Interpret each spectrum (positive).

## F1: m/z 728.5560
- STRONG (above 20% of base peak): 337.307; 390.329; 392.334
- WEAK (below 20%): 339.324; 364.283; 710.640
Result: Ion formula C41H79NO7P+; adduct and structure open. A better scan would help confirm this. Eluted at 50.1 min.

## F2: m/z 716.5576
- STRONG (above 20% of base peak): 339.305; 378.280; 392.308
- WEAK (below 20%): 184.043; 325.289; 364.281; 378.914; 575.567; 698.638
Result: Tentative composition C40H79NO7P+. A better scan would help confirm this. Eluted at 51.0 min.
Peaks:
325.289 C24H37+
339.305 C25H39+
378.280 C26H36NO+

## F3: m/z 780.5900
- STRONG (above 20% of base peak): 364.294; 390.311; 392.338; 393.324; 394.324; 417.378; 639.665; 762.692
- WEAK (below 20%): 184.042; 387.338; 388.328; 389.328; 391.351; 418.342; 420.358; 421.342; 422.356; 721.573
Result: Tentative composition C45H83NO7P+. Eluted at 51.0 min.

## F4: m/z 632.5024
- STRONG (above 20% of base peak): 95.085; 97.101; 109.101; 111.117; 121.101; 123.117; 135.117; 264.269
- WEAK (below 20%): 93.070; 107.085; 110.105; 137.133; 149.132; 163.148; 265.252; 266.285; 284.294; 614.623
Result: Formula candidates: C42H66NO3+ (90% of fragment height). Assuming C42H66NO3+: peaks explained: 284.294 C18H38NO+, 266.285 C18H36N+, 265.252 C18H33O+, 264.269 C18H34N+, 163.148 C12H19+, 149.132 C11H17+, 137.133 C10H17+, 135.117 C10H15+, 123.117 C9H15+, 121.101 C9H13+, 111.117 C8H15+, 109.101 C8H13+, 107.085 C8H11+, 97.101 C7H13+, 95.085 C7H11+, 93.070 C7H9+. Eluted at 51.2 min.

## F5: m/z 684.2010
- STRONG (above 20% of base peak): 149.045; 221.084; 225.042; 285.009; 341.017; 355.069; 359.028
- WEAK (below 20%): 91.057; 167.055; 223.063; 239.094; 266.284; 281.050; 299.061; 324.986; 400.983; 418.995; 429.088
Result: Likely siloxane background ion. Eluted at 51.6 min.

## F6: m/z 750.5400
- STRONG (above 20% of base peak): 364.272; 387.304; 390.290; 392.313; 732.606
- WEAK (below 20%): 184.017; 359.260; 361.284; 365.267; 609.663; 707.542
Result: Ion formula C43H77NO7P+; adduct and structure open. Class: Glycerophospholipids. A better scan would help confirm this. Eluted at 51.7 min.
Peaks:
184.017 C7H7NO3P+
361.284 C20H42O3P+
365.267 C22H37O4+

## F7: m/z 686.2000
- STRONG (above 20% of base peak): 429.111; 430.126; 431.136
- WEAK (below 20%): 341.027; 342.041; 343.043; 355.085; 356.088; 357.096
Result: Likely siloxane background ion. A better scan would help confirm this. Eluted at 51.8 min.

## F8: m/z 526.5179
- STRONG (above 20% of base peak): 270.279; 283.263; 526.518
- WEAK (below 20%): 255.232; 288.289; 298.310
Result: Ion formula C33H68NO3+; adduct and structure open. A better scan would help confirm this. Eluted at 52.5 min.
Peaks:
255.232 C16H31O2+
270.279 C17H36NO+
283.263 C18H35O2+
288.289 C17H38NO2+
298.310 C19H40NO+
526.518 precursor

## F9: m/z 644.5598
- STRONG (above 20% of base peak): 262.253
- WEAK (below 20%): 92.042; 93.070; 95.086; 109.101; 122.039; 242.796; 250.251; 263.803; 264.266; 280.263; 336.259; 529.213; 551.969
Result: Tentative composition C41H74NO4+. A better scan would help confirm this. Eluted at 52.7 min.
Peaks:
93.070 C7H9+
95.086 C7H11+
109.101 C8H13+
250.251 C17H32N+
262.253 C18H32N+
280.263 C18H34NO+

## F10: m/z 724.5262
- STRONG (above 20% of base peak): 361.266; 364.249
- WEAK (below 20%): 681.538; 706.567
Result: Tentative composition C41H75NO7P+. Class: Glycerophospholipids. Eluted at 52.7 min.
Peaks:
364.249 C21H34NO4+

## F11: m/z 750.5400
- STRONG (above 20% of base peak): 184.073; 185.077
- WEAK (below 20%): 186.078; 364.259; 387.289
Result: Tentative composition C43H77NO7P+. Class: Glycerophospholipids. Eluted at 52.7 min.
Peaks:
184.073 C5H15NO4P+
387.289 C25H39O3+

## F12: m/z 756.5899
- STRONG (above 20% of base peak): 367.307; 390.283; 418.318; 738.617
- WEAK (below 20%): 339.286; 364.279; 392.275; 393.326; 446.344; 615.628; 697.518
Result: Tentative composition C43H83NO7P+. A better scan would help confirm this. Eluted at 52.8 min.

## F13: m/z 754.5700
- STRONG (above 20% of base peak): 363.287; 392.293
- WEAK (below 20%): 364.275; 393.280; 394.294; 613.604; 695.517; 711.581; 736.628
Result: Tentative composition C43H81NO7P+. Class: Glycerophospholipids. Eluted at 52.8 min.
Peaks:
393.280 C27H37O2+
394.294 C23H40NO4+

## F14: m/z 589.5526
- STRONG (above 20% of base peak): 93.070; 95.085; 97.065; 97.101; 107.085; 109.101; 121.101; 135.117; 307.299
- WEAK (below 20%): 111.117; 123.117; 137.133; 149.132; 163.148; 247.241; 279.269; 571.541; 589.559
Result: Ion C39H73O3+, likely [M+H]+ of C39H72O3; structure open. Eluted at 53.1 min.
Peaks:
93.070 C7H9+
95.085 C7H11+
97.065 C6H9O+
97.101 C7H13+
107.085 C8H11+
109.101 C8H13+
111.117 C8H15+
121.101 C9H13+
123.117 C9H15+
135.117 C10H15+
137.133 C10H17+
149.132 C11H17+
163.148 C12H19+
247.241 C18H31+
279.269 C19H35O+
307.299 C21H39O+
571.541 C39H71O2+
589.559 precursor

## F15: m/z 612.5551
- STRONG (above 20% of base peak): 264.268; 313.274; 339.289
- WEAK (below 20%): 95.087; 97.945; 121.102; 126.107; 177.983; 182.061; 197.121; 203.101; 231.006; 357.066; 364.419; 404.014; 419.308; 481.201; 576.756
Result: Ion formula C37H74NO5+; adduct and structure open. A better scan would help confirm this. Eluted at 53.1 min.
Peaks:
121.102 C9H13+
264.268 C18H34N+
313.274 C19H37O3+
339.289 C21H39O3+

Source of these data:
Organism or sample type: Homo sapiens
Mass spectrometer: LTQ Orbitrap Velos
Preparation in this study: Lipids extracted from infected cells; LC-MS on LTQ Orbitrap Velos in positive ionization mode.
Material: cells
Strain: 2B4
Method: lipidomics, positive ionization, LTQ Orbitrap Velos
Time: 36 h post-infection
Treatment: icSARS-CoV infection
Dose: MOI 5
Title: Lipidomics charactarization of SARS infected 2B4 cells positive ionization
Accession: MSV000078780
